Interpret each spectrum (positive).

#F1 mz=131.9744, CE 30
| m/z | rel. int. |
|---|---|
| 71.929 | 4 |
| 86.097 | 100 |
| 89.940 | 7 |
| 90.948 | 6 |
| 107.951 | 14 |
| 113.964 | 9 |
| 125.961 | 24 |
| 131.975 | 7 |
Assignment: Reads as iron adduct ion (FeC2H6NO2+). A better scan would help confirm this. (p = 0.95). Observed at 113 s.

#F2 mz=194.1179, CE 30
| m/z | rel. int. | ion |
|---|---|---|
| 58.065 | 25 | C3H8N+ |
| 89.060 | 3 |  |
| 135.044 | 68 | C8H7O2+ loss of C3H9N |
| 136.048 | 6 |  |
| 142.977 | 4 |  |
| 194.118 | 100 | C11H16NO2+ (precursor) |
Assignment: Likely formula C11H15NO2 ([M+H]+, ion C11H16NO2+). (p = 0.79). Observed at 122 s.
Candidates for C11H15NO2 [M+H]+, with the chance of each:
  1,3-Benzodioxolylbutanamine, CCC(N)Cc1ccc2c(c1)OCO2: 18%
  something else: 82%

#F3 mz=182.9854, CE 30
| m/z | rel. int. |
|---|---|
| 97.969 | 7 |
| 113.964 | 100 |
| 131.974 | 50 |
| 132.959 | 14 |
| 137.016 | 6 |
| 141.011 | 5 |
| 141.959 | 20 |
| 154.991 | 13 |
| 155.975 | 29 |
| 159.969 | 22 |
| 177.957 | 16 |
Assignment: Likely inorganic or metal-containing ion. (p = 0.80). Observed at 132 s.

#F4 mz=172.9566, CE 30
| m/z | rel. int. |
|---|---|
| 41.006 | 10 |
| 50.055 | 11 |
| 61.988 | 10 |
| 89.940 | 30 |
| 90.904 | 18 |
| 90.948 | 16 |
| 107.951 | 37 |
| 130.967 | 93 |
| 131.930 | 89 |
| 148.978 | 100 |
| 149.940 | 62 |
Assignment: Likely inorganic or metal-containing ion. (p = 0.80) The spectrum may be mixed. Observed at 134 s.

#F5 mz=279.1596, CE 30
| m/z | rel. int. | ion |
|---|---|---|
| 57.070 | 10 | C4H9+ |
| 81.070 | 10 | C6H9+ |
| 109.102 | 6 | C8H13+ |
| 149.023 | 100 | C8H5O3+ |
| 150.027 | 8 |  |
Assignment: [M+H]+ of C16H22O4; a weak lead is Dibutyl phthalate, CCCCOC(=O)c1ccccc1C(=O)OCCCC or something close to it. (p = 0.67). Observed at 136 s.
Candidates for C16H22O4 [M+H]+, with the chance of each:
  Dibutyl phthalate, CCCCOC(=O)c1ccccc1C(=O)OCCCC: 67%
  Diisobutyl phthalate, CC(C)COC(=O)c1ccccc1C(=O)OCC(C)C: 8%
  something else: 25%

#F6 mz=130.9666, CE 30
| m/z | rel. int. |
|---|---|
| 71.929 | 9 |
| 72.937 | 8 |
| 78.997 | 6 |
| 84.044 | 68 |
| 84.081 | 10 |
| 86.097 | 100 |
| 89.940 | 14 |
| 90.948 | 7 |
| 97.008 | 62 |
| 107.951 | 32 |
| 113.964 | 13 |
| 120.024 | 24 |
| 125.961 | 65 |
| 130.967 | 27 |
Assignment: Formula: undetermined. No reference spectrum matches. Observed at 141 s.

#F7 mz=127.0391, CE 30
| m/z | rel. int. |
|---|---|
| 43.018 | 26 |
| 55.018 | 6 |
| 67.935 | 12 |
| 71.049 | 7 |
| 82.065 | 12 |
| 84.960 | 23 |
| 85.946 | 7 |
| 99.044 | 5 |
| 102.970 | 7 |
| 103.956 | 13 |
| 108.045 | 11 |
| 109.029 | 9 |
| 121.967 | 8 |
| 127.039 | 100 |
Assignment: The ion is C6H7O3+. The spectrum may be mixed. Observed at 143 s.

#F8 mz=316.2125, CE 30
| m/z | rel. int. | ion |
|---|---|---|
| 65.990 | 9 |  |
| 115.039 | 11 | C5H7O3+ |
| 136.821 | 9 |  |
| 159.066 | 19 | C7H11O4+ |
| 176.093 | 35 | C7H14NO4+ |
| 215.826 | 8 |  |
| 216.123 | 100 | C10H18NO4+ |
| 316.212 | 46 | C16H30NO5+ (precursor) |
Assignment: [M+H]+ of C16H29NO5; best candidate, uncertain: COC(=O)CCC(=O)OCCN1C(C)(C)CC(O)CC1(C)C. (p = 0.63). Observed at 147 s.
Candidates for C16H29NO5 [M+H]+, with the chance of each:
  COC(=O)CCC(=O)OCCN1C(C)(C)CC(O)CC1(C)C: 63%
  C=C(CC(=O)OC)OOCCN1C(C)(C)CC(O)CC1(C)C: 6%
  COC(=O)CCC(=O)OCCN1C(C)(C)CCC(O)C1(C)C: 3%
  something else: 28%

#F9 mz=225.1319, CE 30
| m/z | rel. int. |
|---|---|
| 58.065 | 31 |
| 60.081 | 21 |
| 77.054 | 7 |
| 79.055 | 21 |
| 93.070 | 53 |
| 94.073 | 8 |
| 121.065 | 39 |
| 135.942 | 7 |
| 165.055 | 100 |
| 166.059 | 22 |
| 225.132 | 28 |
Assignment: The ion is C12H18NO3+. What was isolated is the M+1 isotope of that ion. (p = 0.98). Observed at 152 s.

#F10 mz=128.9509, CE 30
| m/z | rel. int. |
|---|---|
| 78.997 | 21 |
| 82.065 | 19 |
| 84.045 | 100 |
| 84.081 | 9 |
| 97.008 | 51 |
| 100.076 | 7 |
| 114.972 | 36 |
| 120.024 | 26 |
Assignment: Formula: undetermined. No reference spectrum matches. Observed at 155 s.

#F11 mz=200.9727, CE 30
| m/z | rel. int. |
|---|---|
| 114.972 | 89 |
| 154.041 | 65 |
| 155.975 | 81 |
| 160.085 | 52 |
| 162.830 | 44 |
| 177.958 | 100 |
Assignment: Likely inorganic or metal-containing ion. (p = 0.80). Observed at 175 s.

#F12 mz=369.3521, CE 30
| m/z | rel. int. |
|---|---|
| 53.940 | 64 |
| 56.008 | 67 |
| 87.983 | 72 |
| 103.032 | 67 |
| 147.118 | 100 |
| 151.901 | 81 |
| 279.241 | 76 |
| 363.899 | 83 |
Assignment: Best ion formula, uncertain: C27H45+. A better scan would help confirm this. Much of the strong signal is not assigned to this ion. Observed at 183 s.

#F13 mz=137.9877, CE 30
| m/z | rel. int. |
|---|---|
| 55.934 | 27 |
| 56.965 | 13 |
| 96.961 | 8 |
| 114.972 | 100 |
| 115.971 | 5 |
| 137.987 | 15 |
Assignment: Likely inorganic or metal-containing ion. (p = 0.80). Observed at 198 s.

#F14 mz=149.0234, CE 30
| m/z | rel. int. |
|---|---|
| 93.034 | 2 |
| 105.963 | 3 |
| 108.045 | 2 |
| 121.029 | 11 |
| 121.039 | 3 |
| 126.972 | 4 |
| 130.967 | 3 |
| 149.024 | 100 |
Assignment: The ion is C8H5O3+. May be an in-source fragment. Observed at 202 s.

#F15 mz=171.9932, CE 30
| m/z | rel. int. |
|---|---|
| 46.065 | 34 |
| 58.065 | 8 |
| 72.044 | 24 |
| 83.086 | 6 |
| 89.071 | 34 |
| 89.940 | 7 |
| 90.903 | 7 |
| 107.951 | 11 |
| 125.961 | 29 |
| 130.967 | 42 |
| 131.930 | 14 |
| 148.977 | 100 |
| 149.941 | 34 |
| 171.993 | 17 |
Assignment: Likely inorganic or metal-containing ion. (p = 0.80). Observed at 202 s.

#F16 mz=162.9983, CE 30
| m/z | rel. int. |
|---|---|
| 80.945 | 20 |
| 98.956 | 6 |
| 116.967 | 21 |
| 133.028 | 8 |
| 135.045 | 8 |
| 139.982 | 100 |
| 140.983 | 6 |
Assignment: Likely inorganic or metal-containing ion. (p = 0.80) The spectrum may be mixed. Observed at 202 s.

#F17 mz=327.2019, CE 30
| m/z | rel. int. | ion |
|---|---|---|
| 55.723 | 9 |  |
| 89.060 | 100 | C4H9O2+ from *CCOCCO |
| 98.145 | 8 |  |
| 133.086 | 27 | C6H13O3+ from *CCOCCOCCO |
| 157.250 | 10 |  |
Assignment: Best structure, with high confidence: heptaethylene glycol, OCCOCCOCCOCCOCCOCCOCCO (C14H30O8, [M+H]+). Class: Organooxygen compounds. (p = 0.94). Observed at 203 s.
Candidates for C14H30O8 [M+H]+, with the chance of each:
  heptaethylene glycol, OCCOCCOCCOCCOCCOCCOCCO: 94%
  something else: 6%

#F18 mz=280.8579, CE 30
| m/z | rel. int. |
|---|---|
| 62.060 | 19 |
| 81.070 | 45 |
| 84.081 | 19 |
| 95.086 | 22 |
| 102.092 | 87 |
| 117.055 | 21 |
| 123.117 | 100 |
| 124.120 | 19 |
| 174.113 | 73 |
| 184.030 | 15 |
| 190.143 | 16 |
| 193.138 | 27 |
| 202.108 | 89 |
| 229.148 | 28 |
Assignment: Fragments with one fitting formula: 62.060 C2H8NO+. Formula: undetermined. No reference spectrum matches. The spectrum may be mixed. Observed at 206 s.

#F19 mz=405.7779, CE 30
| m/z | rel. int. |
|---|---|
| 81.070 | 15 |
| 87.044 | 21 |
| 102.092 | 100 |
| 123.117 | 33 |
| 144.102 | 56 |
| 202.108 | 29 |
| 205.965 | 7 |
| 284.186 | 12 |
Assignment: Fragments with one fitting formula: 144.102 C7H14NO2+, 123.117 C9H15+, 102.092 C5H12NO+, 87.044 C4H7O2+, 81.070 C6H9+. Formula: undetermined. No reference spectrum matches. Observed at 210 s.

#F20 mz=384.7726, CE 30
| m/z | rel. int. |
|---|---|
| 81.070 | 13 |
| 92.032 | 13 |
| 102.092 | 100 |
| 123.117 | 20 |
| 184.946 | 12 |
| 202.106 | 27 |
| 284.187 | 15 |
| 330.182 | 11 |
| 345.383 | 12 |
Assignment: Fragments with one fitting formula: 123.117 C9H15+, 102.092 C5H12NO+, 81.070 C6H9+. Formula: undetermined. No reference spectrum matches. The spectrum may be mixed. Observed at 214 s.

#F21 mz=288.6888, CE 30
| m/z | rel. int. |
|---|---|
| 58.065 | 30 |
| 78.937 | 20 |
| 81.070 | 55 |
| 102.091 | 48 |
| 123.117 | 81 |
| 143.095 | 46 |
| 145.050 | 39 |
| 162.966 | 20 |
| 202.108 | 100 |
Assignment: Fragments with one fitting formula: 81.070 C6H9+, 58.065 C3H8N+. Formula: undetermined. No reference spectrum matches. The spectrum may be mixed. Observed at 217 s.

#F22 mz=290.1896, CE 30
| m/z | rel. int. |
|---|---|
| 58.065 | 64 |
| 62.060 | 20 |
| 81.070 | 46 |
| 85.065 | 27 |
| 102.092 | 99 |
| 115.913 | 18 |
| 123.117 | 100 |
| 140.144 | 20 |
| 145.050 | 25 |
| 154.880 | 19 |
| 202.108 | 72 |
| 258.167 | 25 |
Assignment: Fragments with one fitting formula: 140.144 C9H18N+, 123.117 C9H15+, 102.092 C5H12NO+, 81.070 C6H9+, 62.060 C2H8NO+, 58.065 C3H8N+. Formula: undetermined. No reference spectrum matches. Observed at 218 s.

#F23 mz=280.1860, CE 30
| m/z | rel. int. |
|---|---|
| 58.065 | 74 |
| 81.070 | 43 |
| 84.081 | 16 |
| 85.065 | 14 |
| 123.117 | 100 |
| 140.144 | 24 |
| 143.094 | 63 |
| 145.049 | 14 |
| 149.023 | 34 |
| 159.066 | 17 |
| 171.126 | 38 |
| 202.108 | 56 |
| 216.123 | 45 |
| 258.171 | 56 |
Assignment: Likely multiply charged ion. Another ion of the same compound would help confirm this. (p = 0.90). Observed at 218 s.

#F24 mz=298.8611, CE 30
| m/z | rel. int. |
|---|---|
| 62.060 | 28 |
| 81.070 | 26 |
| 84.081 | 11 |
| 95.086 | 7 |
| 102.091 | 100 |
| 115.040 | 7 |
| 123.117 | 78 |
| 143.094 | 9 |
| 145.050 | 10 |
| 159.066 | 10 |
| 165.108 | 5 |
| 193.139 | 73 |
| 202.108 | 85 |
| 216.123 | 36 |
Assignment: Fragments with one fitting formula: 95.086 C7H11+, 84.081 C5H10N+, 81.070 C6H9+, 62.060 C2H8NO+. Formula: undetermined. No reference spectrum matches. Observed at 219 s.

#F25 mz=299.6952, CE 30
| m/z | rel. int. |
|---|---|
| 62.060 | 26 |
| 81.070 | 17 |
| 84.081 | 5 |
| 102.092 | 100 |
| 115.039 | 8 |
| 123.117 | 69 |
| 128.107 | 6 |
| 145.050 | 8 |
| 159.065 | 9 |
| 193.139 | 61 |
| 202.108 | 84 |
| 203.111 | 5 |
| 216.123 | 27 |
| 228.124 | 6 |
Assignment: Fragments with one fitting formula: 84.081 C5H10N+, 81.070 C6H9+, 62.060 C2H8NO+. Formula: undetermined. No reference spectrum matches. The spectrum may be mixed. Observed at 220 s.

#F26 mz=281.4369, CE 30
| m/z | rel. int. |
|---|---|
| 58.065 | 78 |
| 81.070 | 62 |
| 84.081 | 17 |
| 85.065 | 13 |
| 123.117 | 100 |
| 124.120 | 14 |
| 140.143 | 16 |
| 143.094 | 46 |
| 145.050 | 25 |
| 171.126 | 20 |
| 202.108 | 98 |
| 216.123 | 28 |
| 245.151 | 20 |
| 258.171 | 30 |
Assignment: Fragments with one fitting formula: 81.070 C6H9+, 58.065 C3H8N+. Formula: undetermined. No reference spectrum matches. The spectrum may be mixed. Observed at 222 s.

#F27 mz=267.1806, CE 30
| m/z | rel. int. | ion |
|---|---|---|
| 59.049 | 91 | C3H7O+ |
| 66.664 | 21 |  |
| 81.070 | 23 | C6H9+ |
| 89.060 | 100 | C4H9O2+ |
| 90.816 | 18 |  |
Assignment: Likely formula C12H26O6 ([M+H]+, ion C12H27O6+). (p = 0.97). Observed at 223 s.

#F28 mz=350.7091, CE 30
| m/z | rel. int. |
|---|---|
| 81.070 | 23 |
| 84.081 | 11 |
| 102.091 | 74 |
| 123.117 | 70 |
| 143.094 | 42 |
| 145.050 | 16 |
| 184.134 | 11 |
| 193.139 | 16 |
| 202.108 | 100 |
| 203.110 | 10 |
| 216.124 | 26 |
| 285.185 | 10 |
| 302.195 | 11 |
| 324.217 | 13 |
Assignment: Fragments with one fitting formula: 145.050 C6H9O4+, 123.117 C9H15+, 102.091 C5H12NO+, 84.081 C5H10N+, 81.070 C6H9+. Formula: undetermined. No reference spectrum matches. The spectrum may be mixed. Observed at 227 s.

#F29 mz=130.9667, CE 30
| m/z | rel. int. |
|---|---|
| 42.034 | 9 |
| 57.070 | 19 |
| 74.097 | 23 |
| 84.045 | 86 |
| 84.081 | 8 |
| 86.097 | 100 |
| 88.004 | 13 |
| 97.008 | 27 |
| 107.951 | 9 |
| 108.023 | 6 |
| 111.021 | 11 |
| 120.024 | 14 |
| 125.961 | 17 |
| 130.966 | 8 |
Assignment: Formula: undetermined. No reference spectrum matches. Observed at 227 s.

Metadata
Instrument: Thermo Orbitrap Exploris 120
Material: sterilized milk culture
Treatment: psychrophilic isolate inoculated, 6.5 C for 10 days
Method: positive ion mode
Strain: isolate B61
Group: psychrophile
Sample: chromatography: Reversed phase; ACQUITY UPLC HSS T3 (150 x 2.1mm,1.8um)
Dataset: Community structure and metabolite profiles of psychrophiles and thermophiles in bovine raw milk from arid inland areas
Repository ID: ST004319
